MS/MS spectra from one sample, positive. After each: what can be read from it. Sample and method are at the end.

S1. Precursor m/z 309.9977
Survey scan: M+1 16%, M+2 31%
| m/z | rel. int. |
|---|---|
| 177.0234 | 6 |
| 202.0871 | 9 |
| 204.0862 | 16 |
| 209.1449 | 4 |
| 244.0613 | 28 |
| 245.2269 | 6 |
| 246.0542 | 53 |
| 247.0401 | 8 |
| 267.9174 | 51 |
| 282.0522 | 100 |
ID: Likely inorganic or metal-containing ion. A better scan would help confirm this. Eluted at 5.5 min. Energy setting: 35.

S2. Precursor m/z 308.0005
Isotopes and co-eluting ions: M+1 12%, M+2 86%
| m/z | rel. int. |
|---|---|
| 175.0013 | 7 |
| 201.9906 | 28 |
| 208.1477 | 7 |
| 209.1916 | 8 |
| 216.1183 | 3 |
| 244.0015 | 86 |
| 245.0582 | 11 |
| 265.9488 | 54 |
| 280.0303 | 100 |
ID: Likely inorganic or metal-containing ion. A better scan would help confirm this. Eluted at 5.5 min. Energy setting: 35.

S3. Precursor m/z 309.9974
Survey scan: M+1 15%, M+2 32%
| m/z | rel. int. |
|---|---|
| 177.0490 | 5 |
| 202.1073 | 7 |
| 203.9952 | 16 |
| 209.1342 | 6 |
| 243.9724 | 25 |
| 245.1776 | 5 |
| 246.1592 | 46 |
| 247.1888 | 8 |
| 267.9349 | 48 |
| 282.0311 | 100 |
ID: Likely inorganic or metal-containing ion. A better scan would help confirm this. Eluted at 5.5 min. Energy setting: 35.

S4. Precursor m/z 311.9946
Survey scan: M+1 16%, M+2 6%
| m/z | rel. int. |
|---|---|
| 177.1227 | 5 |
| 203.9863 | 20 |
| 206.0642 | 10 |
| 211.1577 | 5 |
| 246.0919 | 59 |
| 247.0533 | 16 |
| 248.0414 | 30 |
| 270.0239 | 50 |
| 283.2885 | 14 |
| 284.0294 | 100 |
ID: Likely inorganic or metal-containing ion. A better scan would help confirm this. Eluted at 5.5 min. Energy setting: 35.

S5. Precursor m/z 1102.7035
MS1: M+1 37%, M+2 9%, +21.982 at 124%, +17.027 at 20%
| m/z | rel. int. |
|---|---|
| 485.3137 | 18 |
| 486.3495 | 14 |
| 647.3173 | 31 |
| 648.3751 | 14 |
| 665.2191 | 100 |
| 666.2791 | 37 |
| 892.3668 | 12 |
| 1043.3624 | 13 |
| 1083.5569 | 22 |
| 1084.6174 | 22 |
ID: [M+H]+ of C60H92N8O11; a weak lead is Aureobasidin A, CCC(C)C1NC(=O)C2CCCN2C(=O)C(Cc2ccccc2)N(C)C(=O)C(Cc2ccccc2)NC(=O)C(C(C)C)N(C)C(=O)C(C(C)CC)OC(=O)C(C(C)(C)O)N(C)C(=O)C(CC(C)C)NC(=O)C(C(C)C)N(C)C1=O or something close to it. The selected precursor is its M+1 isotope peak. Eluted at 5.5 min. Energy setting: 35.

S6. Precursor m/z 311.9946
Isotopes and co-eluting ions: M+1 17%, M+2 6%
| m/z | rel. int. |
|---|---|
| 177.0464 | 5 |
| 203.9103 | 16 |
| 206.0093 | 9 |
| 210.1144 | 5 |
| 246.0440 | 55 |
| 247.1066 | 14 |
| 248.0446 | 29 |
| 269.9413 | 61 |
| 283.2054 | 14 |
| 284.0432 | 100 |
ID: Likely metal adduct ion. A better scan would help confirm this. Eluted at 5.6 min. Energy setting: 35.

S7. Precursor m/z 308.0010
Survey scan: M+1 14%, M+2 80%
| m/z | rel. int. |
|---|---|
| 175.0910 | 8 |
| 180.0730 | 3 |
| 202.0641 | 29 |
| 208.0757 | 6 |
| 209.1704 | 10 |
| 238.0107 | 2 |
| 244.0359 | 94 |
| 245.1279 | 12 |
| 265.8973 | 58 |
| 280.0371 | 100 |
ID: Likely inorganic or metal-containing ion. A better scan would help confirm this. Eluted at 5.6 min. Energy setting: 35.

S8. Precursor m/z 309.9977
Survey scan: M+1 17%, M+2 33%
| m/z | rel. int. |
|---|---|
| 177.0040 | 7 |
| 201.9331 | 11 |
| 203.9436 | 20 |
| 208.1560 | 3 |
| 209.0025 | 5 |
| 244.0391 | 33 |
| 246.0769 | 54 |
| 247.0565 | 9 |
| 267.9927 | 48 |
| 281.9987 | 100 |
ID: Likely inorganic or metal-containing ion. A better scan would help confirm this. Eluted at 5.6 min. Energy setting: 35.

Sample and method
Organism listed for the study: Brassica oleracea var. capitata
Acquired on: LTQ-FT (Thermo Fisher Scientific)
Sample metadata: tissue: leaf; cultivar: K7-705; organism: Brassica oleracea var. capitata
Title: Comparison of leaf metabolites among cabbage varieties
Repository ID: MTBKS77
